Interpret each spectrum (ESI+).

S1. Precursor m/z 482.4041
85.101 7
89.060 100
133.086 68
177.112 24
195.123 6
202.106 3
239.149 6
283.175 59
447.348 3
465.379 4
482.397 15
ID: C25H56NO7+; most likely C25H52O7 as [M+NH4]+. No structure assigned. Class: Organooxygen compounds. Eluted at 5.6 min.
Peak formulas, by exact mass: 283.175 = C12H27O7+; 239.149 = C10H23O6+; 195.123 = C8H19O5+; 85.101 = C6H13+
Candidates for C25H52O7 [M+NH4]+, with the chance of each: CCCCCCCCCCCCCOCCOCCOCCOCCOCCOCCO 27%; CCCCCCCCCCCC(C)OCCOCCOCCOCCOCCOCCO (in silico) 8%; other 65%

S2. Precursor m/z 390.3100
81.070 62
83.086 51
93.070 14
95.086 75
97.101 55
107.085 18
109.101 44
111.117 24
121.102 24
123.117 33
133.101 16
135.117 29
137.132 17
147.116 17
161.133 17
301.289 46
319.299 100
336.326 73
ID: Low-mass fragments fit 161.133 C12H17+, 147.116 C11H15+, 137.132 C10H17+, 135.117 C10H15+, 133.101 C10H13+, 123.117 C9H15+, 121.102 C9H13+, 111.117 C8H15+, 109.101 C8H13+, 107.085 C8H11+, 97.101 C7H13+, 95.086 C7H11+, 93.070 C7H9+, 83.086 C6H11+, 81.070 C6H9+. No confident formula. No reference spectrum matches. Eluted at 5.6 min.

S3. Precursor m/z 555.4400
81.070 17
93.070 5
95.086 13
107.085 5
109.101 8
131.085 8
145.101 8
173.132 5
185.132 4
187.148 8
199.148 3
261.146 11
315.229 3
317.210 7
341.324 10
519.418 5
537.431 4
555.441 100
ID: Ion formula probably C36H59O4+. Eluted at 5.6 min.
Peak formulas, by exact mass: 555.441 = C36H59O4+ precursor; 537.431 = C36H57O3+ (loss of H2O); 519.418 = C36H55O2+ (loss of 2 H2O); 317.210 = C20H29O3+; 199.148 = C15H19+; 187.148 = C14H19+; 185.132 = C14H17+; 173.132 = C13H17+; 145.101 = C11H13+; 131.085 = C10H11+; 109.101 = C8H13+; 107.085 = C8H11+; 95.086 = C7H11+; 93.070 = C7H9+; 81.070 = C6H9+

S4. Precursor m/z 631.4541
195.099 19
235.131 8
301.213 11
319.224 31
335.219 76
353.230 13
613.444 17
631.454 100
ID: C36H64NaO7+; most likely C36H64O7 as [M+Na]+. No structure assigned. Class: Fatty Acyls. Eluted at 5.7 min.
Peak formulas, by exact mass: 631.454 = C36H64NaO7+ precursor; 613.444 = C36H62NaO6+ (loss of H2O); 353.230 = C18H34NaO5+; 335.219 = C18H32NaO4+; 319.224 = C18H32NaO3+; 301.213 = C18H30NaO2+; 235.131 = C12H20NaO3+; 195.099 = C9H16NaO3+

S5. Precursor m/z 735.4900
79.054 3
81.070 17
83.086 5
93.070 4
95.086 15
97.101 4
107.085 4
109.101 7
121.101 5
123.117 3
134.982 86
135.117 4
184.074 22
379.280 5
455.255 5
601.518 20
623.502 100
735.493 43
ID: Ion formula probably C40H73NaO8P+. This ion alone may not settle the call. Eluted at 5.7 min.
Peak formulas, by exact mass: 735.493 = C40H73NaO8P+ precursor; 379.280 = C21H40NaO4+; 184.074 = C9H12O4+•; 134.982 = CH5NaO4P+; 121.101 = C9H13+; 109.101 = C8H13+; 95.086 = C7H11+; 93.070 = C7H9+; 83.086 = C6H11+; 81.070 = C6H9+

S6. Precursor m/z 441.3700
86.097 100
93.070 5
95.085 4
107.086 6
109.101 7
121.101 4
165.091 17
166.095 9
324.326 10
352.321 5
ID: Low-mass fragments fit 109.101 C8H13+, 107.086 C8H11+, 93.070 C7H9+, 86.097 C5H12N+. Possible markers: 86.097 (leucine or isoleucine immonium). Tentative formulas, best first: C25H49N2O4+ (score 0.32, explains 97%). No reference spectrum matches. Eluted at 5.7 min.

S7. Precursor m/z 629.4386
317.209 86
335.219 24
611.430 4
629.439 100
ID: C36H62NaO7+; most likely C36H62O7 as [M+Na]+. No structure assigned. Class: Fatty Acyls. Eluted at 5.7 min.
Peak formulas, by exact mass: 629.439 = C36H62NaO7+ precursor; 611.430 = C36H60NaO6+ (loss of H2O); 335.219 = C18H32NaO4+; 317.209 = C18H30NaO3+

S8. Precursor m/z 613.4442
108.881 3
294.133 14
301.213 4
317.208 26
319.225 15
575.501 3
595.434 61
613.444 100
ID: C36H62NaO6+; most likely C36H62O6 as [M+Na]+. No structure assigned. Eluted at 5.7 min.
Peak formulas, by exact mass: 613.444 = C36H62NaO6+ precursor; 595.434 = C36H60NaO5+ (loss of H2O); 319.225 = C18H32NaO3+; 317.208 = C18H30NaO3+; 301.213 = C18H30NaO2+

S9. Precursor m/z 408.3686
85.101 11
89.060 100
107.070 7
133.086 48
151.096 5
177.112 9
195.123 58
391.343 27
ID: Tentatively 2-[2-[2-(2-tetradecoxyethoxy)ethoxy]ethoxy]ethanol, CCCCCCCCCCCCCCOCCOCCOCCOCCO or a related isomer (C22H46O5, [M+NH4]+). Class: Organooxygen compounds. Eluted at 5.7 min.
Peak formulas, by exact mass: 391.343 = C22H47O5+ (loss of NH3); 195.123 = C8H19O5+; 151.096 = C6H15O4+; 107.070 = C4H11O3+; 85.101 = C6H13+
Candidates for C22H46O5 [M+NH4]+, with the chance of each: 2-[2-[2-(2-tetradecoxyethoxy)ethoxy]ethoxy]ethanol, CCCCCCCCCCCCCCOCCOCCOCCOCCO 69%; other 31%

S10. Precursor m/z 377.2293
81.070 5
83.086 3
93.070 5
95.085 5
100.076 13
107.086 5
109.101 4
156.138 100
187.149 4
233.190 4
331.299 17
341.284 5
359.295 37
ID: Ion formula probably C20H34NaO5+. This ion alone may not settle the call. Much of the strong signal is not assigned to this ion. Eluted at 5.7 min.

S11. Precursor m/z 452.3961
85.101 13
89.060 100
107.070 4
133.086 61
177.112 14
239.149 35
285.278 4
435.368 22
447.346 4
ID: Likely CCCCCCCCCCCCCCOCCOCCOCCOCCOCCO or a close isomer (C24H50O6, [M+NH4]+). Class: Organooxygen compounds. Eluted at 5.7 min.
Peak formulas, by exact mass: 435.368 = C24H51O6+ (loss of NH3); 239.149 = C10H23O6+; 85.101 = C6H13+
Candidates for C24H50O6 [M+NH4]+, with the chance of each: CCCCCCCCCCCCCCOCCOCCOCCOCCOCCO 73%; other 27%

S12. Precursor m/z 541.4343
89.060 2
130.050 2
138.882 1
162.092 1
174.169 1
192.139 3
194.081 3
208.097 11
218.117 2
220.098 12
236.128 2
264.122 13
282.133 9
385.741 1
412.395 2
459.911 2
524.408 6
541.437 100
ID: Mass differences fit NH3 to 524.408. Tentative formulas, best first: C27H62N2O6P+ (score 0.63, explains 83%); C29H57N4O5+ (score 0.23, explains 76%). If C27H62N2O6P+: assigned ions: 524.408 C27H59NO6P+, 192.139 C12H18NO+, 162.092 C10H12NO+, 130.050 C5H8NO3+. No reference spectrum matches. Eluted at 5.7 min.

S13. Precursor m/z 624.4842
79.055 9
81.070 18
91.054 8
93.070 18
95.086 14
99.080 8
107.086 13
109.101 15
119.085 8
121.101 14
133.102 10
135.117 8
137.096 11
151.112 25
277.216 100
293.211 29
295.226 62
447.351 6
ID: Ion formula probably C36H66NO7+. Eluted at 5.7 min.
Peak formulas, by exact mass: 295.226 = C18H31O3+; 293.211 = C18H29O3+; 277.216 = C18H29O2+; 151.112 = C10H15O+; 137.096 = C9H13O+; 135.117 = C10H15+; 133.102 = C10H13+; 121.101 = C9H13+; 119.085 = C9H11+; 109.101 = C8H13+; 107.086 = C8H11+; 99.080 = C6H11O+; 95.086 = C7H11+; 93.070 = C7H9+; 91.054 = C7H7+; 81.070 = C6H9+; 79.055 = C6H7+

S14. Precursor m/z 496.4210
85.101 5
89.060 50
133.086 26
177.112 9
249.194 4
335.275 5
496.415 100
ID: Low-mass fragments fit 89.060 C4H9O2+, 85.101 C6H13+. Possible markers: 89.060 (polyethylene glycol unit). No confident formula. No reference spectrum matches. Eluted at 5.7 min.

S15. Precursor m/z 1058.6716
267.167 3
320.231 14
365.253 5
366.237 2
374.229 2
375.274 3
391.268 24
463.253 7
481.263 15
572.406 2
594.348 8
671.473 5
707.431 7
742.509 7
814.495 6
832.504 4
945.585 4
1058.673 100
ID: C53H93N7NaO13+; most likely C53H93N7O13 as [M+Na]+. No structure assigned. Class: Peptidomimetics. Eluted at 5.8 min.
Peak formulas, by exact mass: 1058.673 = C53H93N7NaO13+ precursor; 945.585 = C47H82N6NaO12+
Candidates for C53H93N7O13 [M+Na]+, with the chance of each: Surfactin C, CC(C)CCCCCCCCCC1CC(O)=NC(CCC(=O)O)C(O)=NC(CC(C)C)C(O)=NC(CC(C)C)C(O)=NC(C(C)C)C(O)=NC(CC(=O)O)C(O)=NC(CC(C)C)C(O)=NC(CC(C)C)C(=O)O1 30%; CC(C)CCCCCCCCCCC1OC(=O)C(CC(C)C)NC(=O)C(CC(C)C)NC(=O)C(CC(=O)O)NC(=O)C(C(C)C)NC(=O)C(CC(C)C)NC(=O)C(CC(C)C)NC(=O)C(CCC(=O)O)NC1=O 10%; CCCCCCCCCCCCC1CC(=O)NC(CCC(=O)O)C(=O)NC(CC(C)C)C(=O)NC(CC(C)C)C(=O)NC(C(C)C)C(=O)NC(CC(=O)O)C(=O)NC(CC(C)C)C(=O)NC(CC(C)C)C(=O)O1 10%; CCC(C)CCCCCCCCC1CC(O)=NC(CCC(=O)O)C(O)=NC(CC(C)C)C(O)=NC(CC(C)C)C(O)=NC(C(C)C)C(O)=NC(CC(=O)O)C(O)=NC(CC(C)C)C(O)=NC(CC(C)C)C(=O)O1 6%; CCC(C)CCCCCCCCC1CC(=O)NC(CCC(=O)O)C(=O)NC(CC(C)C)C(=O)NC(CC(C)C)C(=O)NC(C(C)C)C(=O)NC(CC(=O)O)C(=O)NC(CC(C)C)C(=O)NC(C(C)CC)C(=O)O1 6%; other 38%

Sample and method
Source: Zea mays, Bacillus subtilis
MS platform: Q-Exactive
Preparation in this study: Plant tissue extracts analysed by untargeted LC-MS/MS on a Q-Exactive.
Sample metadata: time: time point T3; material: seed
Study: Corn Time Laps II
Keywords: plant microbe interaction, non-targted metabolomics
